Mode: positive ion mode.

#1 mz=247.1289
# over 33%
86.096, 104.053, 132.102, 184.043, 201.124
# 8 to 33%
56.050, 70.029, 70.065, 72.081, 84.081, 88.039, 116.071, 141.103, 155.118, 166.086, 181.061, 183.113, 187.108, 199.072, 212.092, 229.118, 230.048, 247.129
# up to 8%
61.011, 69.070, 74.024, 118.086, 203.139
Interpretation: [M+H]+ of C10H18N2O5; a weak lead is Asp-Ile, CCC(C)C(NC(=O)C(N)CC(=O)O)C(=O)O or something close to it. Likely class: Carboxylic acids and derivatives. It comes off at 0.6 min.
Peak formulas, by exact mass: m/z 56.050 C3H6N+ (loss of C7H13NO5); m/z 69.070 C5H9+ (loss of C5H10N2O5); m/z 70.029 C3H4NO+ (loss of C7H15NO4); m/z 70.065 C4H8N+ (loss of C6H11NO5); m/z 72.081 C4H10N+ (loss of C6H9NO5); m/z 74.024 C2H4NO2+ (loss of C8H15NO3); m/z 84.081 C5H10N+ (loss of C5H9NO5); m/z 86.096 C5H12N+ (loss of C5H7NO5); m/z 88.039 C3H6NO2+ (loss of C7H13NO3); m/z 116.071 C5H10NO2+ (loss of C5H9NO3); m/z 118.086 C5H12NO2+ (loss of C5H7NO3); m/z 132.102 C6H14NO2+ (loss of C4H5NO3); m/z 141.103 C7H13N2O+ (loss of C3H6O4); m/z 155.118 C8H15N2O+ (loss of C2H4O4); m/z 166.086 C9H12NO2+ (loss of CH7NO3); m/z 181.061 C8H9N2O3+ (loss of C2H10O2); m/z 183.113 C9H15N2O2+ (loss of CH2O2 + H2O); m/z 187.108 C8H15N2O3+ (loss of C2H4O2); m/z 199.072 C8H11N2O4+ (loss of C2H8O); m/z 201.124 C9H17N2O3+ (loss of CH2O2); m/z 203.139 C9H19N2O3+ (loss of CO2); m/z 212.092 C10H14NO4+ (loss of H2O + NH3); m/z 229.118 C10H17N2O4+ (loss of H2O); m/z 247.129 C10H19N2O5+ precursor
Chance of each structure for C10H18N2O5 [M+H]+: Asp-Ile, CCC(C)C(NC(=O)C(N)CC(=O)O)C(=O)O 60%; aspartylleucine, CC(C)CC(NC(=O)C(N)CC(=O)O)C(=O)O 11%; other 29%

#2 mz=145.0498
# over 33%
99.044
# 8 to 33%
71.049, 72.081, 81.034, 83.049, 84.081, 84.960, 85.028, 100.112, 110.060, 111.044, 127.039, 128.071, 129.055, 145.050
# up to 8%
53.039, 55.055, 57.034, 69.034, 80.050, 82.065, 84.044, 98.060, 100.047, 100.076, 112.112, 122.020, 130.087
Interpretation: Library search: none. No formula scored well. Mass differences fit H2O to 127.039, CH2O2 to 99.044, CH2O2 + H2O to 81.034, C2H2O3 to 71.049. Small ions: 129.055 C6H9O3+, 127.039 C6H7O3+, 111.044 C6H7O2+, 110.060 C6H8NO+, 99.044 C5H7O2+, 85.028 C4H5O2+, 83.049 C5H7O+, 82.065 C5H8N+, 81.034 C5H5O+, 71.049 C4H7O+, 57.034 C3H5O+. It comes off at 0.7 min.

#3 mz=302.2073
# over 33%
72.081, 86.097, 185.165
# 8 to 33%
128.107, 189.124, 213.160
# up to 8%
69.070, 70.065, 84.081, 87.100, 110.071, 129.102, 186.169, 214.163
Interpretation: [M+H]+ of C14H27N3O4; a weak lead is Ile-Val-Ala, CCC(C)C(N)C(=O)NC(C(=O)NC(C)C(=O)O)C(C)C or something close to it. Likely class: Polypeptides. It comes off at 0.7 min.
Peak formulas, by exact mass: m/z 70.065 C4H8N+; m/z 72.081 C4H10N+; m/z 84.081 C5H10N+; m/z 86.097 C5H12N+; m/z 128.107 C7H14NO+ (loss of C7H14N2O3); m/z 185.165 C10H21N2O+ (loss of C4H7NO3); m/z 189.124 C8H17N2O3+ (loss of C6H11NO); m/z 213.160 C11H21N2O2+ (loss of C3H7NO2)
Chance of each structure for C14H27N3O4 [M+H]+: Ile-Val-Ala, CCC(C)C(N)C(=O)NC(C(=O)NC(C)C(=O)O)C(C)C 24%; Val-Ile-Ala, CCC(C)C(NC(=O)C(N)C(C)C)C(=O)NC(C)C(=O)O 4%; Leu-Val-Ala, CC(C)CC(N)C(=O)NC(C(=O)NC(C)C(=O)O)C(C)C 3%; other 69%

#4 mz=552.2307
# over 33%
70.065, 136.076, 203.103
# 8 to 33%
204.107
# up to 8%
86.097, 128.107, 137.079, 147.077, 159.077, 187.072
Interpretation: [M+H]+ of C24H33N5O10; a weak lead is CC(NC(=O)C(N)CC(=O)O)C(=O)NC(Cc1ccc(O)cc1)C(=O)N1CCCC1C(=O)NC(CO)C(=O)O or something close to it. Likely class: Polypeptides. It comes off at 0.8 min.
Peak formulas, by exact mass: m/z 70.065 C4H8N+; m/z 136.076 C8H10NO+; m/z 147.077 C5H11N2O3+; m/z 159.077 C6H11N2O3+; m/z 187.072 C7H11N2O4+; m/z 203.103 C8H15N2O4+
Chance of each structure for C24H33N5O10 [M+H]+: CC(NC(=O)C(N)CC(=O)O)C(=O)NC(Cc1ccc(O)cc1)C(=O)N1CCCC1C(=O)NC(CO)C(=O)O 24%; NCC(=O)NC(CCC(=O)O)C(=O)NC(Cc1ccc(O)cc1)C(=O)N1CCCC1C(=O)NC(CO)C(=O)O (in silico) 3%; other 73%

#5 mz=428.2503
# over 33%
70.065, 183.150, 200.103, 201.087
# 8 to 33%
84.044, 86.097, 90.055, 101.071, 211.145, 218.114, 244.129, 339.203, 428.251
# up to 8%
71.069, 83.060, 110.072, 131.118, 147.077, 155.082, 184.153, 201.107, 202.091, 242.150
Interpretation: [M+H]+ of C19H33N5O6; a weak lead is CCC(C)C(NC(=O)C1CCCN1)C(=O)NC(CCC(N)=O)C(=O)NC(C)C(=O)O or something close to it. Likely class: Polypeptides. It comes off at 0.8 min.
Peak formulas, by exact mass: m/z 70.065 C4H8N+; m/z 84.044 C4H6NO+; m/z 86.097 C5H12N+; m/z 90.055 C3H8NO2+; m/z 101.071 C4H9N2O+; m/z 147.077 C5H11N2O3+; m/z 155.082 C7H11N2O2+; m/z 183.150 C10H19N2O+; m/z 200.103 C8H14N3O3+; m/z 201.087 C8H13N2O4+; m/z 211.145 C11H19N2O2+; m/z 218.114 C8H16N3O4+; m/z 242.150 C11H20N3O3+ (loss of C8H14N2O3); m/z 244.129 C10H18N3O4+ (loss of C9H16N2O2); m/z 339.203 C16H27N4O4+ (loss of C3H7NO2); m/z 428.251 C19H34N5O6+ precursor
Chance of each structure for C19H33N5O6 [M+H]+: CCC(C)C(NC(=O)C1CCCN1)C(=O)NC(CCC(N)=O)C(=O)NC(C)C(=O)O 24%; CC(C)CC(NC(=O)C1CCCN1)C(=O)NC(CCC(N)=O)C(=O)NC(C)C(=O)O 13%; other 63%

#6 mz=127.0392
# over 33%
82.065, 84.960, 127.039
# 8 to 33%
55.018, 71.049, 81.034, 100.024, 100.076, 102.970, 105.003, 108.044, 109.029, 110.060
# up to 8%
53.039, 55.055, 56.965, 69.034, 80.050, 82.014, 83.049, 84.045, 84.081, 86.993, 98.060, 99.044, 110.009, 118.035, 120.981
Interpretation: Ion formula probably C6H7O3+. This scan alone may not settle the call. Some main peaks are unassigned, so the spectrum may be mixed. It comes off at 1.1 min.

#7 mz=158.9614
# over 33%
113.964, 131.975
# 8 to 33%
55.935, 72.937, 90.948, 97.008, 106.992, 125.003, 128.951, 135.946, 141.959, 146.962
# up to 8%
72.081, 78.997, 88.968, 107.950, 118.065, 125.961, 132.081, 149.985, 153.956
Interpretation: Reads as inorganic or metal-containing ion. It comes off at 1.2 min.

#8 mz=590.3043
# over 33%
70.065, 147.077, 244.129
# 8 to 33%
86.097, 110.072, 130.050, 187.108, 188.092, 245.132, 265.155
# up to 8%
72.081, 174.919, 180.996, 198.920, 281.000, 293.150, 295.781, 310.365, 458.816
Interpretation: Ion C25H44N5O11+, likely [M+H]+ of C25H43N5O11; structure open. It comes off at 1.2 min.
Peak formulas, by exact mass: m/z 70.065 C4H8N+; m/z 72.081 C4H10N+; m/z 86.097 C5H12N+; m/z 110.072 C5H8N3+; m/z 130.050 C5H8NO3+; m/z 147.077 C5H11N2O3+; m/z 187.108 C8H15N2O3+; m/z 188.092 C8H14NO4+; m/z 244.129 C10H18N3O4+; m/z 265.155 C14H21N2O3+; m/z 281.000 C5H5N4O10+; m/z 293.150 C15H21N2O4+

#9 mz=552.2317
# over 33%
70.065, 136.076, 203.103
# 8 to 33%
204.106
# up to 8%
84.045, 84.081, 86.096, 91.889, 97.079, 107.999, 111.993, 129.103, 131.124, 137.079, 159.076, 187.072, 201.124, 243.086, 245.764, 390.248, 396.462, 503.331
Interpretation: [M+H]+ of C24H33N5O10; a weak lead is CC(NC(=O)C(N)CC(=O)O)C(=O)NC(Cc1ccc(O)cc1)C(=O)N1CCCC1C(=O)NC(CO)C(=O)O or something close to it. Likely class: Polypeptides. It comes off at 1.2 min.
Peak formulas, by exact mass: m/z 70.065 C4H8N+; m/z 84.045 C4H6NO+; m/z 86.096 C5H12N+; m/z 136.076 C8H10NO+; m/z 159.076 C6H11N2O3+; m/z 201.124 C9H17N2O3+; m/z 203.103 C8H15N2O4+
Chance of each structure for C24H33N5O10 [M+H]+: CC(NC(=O)C(N)CC(=O)O)C(=O)NC(Cc1ccc(O)cc1)C(=O)N1CCCC1C(=O)NC(CO)C(=O)O 24%; NCC(=O)NC(CCC(=O)O)C(=O)NC(Cc1ccc(O)cc1)C(=O)N1CCCC1C(=O)NC(CO)C(=O)O (in silico) 3%; other 73%

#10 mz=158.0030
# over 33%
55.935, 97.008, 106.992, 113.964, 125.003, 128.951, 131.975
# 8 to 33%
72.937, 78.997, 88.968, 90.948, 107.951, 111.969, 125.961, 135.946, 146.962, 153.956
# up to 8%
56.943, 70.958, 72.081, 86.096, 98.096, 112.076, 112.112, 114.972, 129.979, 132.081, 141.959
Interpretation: Reads as inorganic or metal-containing ion. This scan alone may not settle the call. It comes off at 1.2 min.

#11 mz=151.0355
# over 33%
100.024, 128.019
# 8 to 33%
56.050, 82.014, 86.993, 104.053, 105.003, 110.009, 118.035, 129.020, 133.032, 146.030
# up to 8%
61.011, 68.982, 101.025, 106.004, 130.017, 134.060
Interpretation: Probably not a sample metabolite as such: magnesium adduct ion, MgC5H7N2O2+. This scan alone may not settle the call. It comes off at 1.2 min.

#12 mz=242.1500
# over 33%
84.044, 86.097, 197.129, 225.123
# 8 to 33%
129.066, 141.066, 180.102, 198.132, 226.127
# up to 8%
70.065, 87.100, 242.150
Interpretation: [M+H]+ of C11H19N3O3; a weak lead is CC(C)CC1NC(=O)C(CCC(N)=O)NC1=O or something close to it. Likely class: Carboxylic acids and derivatives. It comes off at 1.3 min.
Peak formulas, by exact mass: m/z 84.044 C4H6NO+ (loss of C7H14N2O2); m/z 86.097 C5H12N+ (loss of C6H8N2O3); m/z 129.066 C5H9N2O2+ (loss of C6H11NO); m/z 141.066 C6H9N2O2+ (loss of C5H11NO); m/z 180.102 C10H14NO2+ (loss of CH6N2O); m/z 197.129 C10H17N2O2+ (loss of CH3NO); m/z 225.123 C11H17N2O3+ (loss of NH3); m/z 242.150 C11H20N3O3+ precursor
Chance of each structure for C11H19N3O3 [M+H]+: CC(C)CC1NC(=O)C(CCC(N)=O)NC1=O 63%; 3-(5-butan-2-yl-3,6-dioxopiperazin-2-yl)propanamide, CCC(C)C1NC(=O)C(CCC(N)=O)NC1=O (in silico) 3%; other 34%

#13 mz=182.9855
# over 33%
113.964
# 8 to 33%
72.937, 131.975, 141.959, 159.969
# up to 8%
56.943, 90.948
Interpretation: Reads as inorganic or metal-containing ion. It comes off at 1.3 min.

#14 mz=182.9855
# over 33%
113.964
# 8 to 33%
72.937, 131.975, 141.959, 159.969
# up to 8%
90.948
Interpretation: Reads as inorganic or metal-containing ion. It comes off at 1.5 min.

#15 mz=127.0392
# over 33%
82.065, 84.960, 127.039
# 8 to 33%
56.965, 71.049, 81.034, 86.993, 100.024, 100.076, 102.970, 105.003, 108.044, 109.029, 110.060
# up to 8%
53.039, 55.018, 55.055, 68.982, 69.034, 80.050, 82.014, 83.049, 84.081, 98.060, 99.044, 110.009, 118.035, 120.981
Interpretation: Ion formula probably C6H7O3+. This ion alone may not settle the call. Some main peaks are unassigned, so the spectrum may be mixed. It comes off at 1.5 min.

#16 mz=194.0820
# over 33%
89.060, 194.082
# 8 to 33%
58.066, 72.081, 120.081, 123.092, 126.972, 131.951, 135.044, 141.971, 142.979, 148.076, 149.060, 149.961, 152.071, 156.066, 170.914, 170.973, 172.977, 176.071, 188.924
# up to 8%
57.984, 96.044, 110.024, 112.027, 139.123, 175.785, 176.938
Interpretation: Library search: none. No formula scored well. Mass differences fit H2O to 176.071, C2H2O to 152.071, CH3NO to 149.060, C2H2O3 to 120.081. Small ions: 152.071 C8H10NO2+, 120.081 C8H10N+, 96.044 C5H6NO+, 72.081 C4H10N+, 58.066 C3H8N+. Commonly read as 120.081 (phenylalanine immonium), though other structures fit. It comes off at 1.5 min.

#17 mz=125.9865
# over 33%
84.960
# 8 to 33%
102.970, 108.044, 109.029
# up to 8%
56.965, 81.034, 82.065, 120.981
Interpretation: Probably not a sample metabolite as such: calcium adduct ion, CaC3H4NO2+. It comes off at 1.5 min.

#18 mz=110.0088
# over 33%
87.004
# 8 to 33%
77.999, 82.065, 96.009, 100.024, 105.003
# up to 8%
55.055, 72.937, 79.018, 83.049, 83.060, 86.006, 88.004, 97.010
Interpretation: Probably not a sample metabolite as such: magnesium adduct ion, MgC3H4NO2+. It comes off at 1.5 min.

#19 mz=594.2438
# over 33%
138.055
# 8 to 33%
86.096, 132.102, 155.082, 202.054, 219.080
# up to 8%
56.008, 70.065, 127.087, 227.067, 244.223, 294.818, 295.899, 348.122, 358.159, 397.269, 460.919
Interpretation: Ion formula probably C23H40N5O11S+. It comes off at 1.6 min.
Peak formulas, by exact mass: m/z 70.065 C4H8N+; m/z 86.096 C5H12N+; m/z 127.087 C6H11N2O+; m/z 132.102 C6H14NO2+; m/z 138.055 C7H8NO2+; m/z 155.082 C7H11N2O2+; m/z 202.054 C8H12NO3S+; m/z 227.067 C9H11N2O5+; m/z 348.122 C13H22N3O6S+; m/z 397.269 C21H37N2O5+ (loss of C2H3N3O6S)

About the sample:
Organism: Lactobacillus rhamnosus
Instrument: Q Exactive
Preparation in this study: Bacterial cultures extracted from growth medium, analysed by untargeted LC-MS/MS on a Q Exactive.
Strain: G000195375 | Lacticaseibacillus rhamnosus ATCC 8530
Data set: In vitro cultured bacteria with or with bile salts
Keywords: Bile acids, Mono-culture
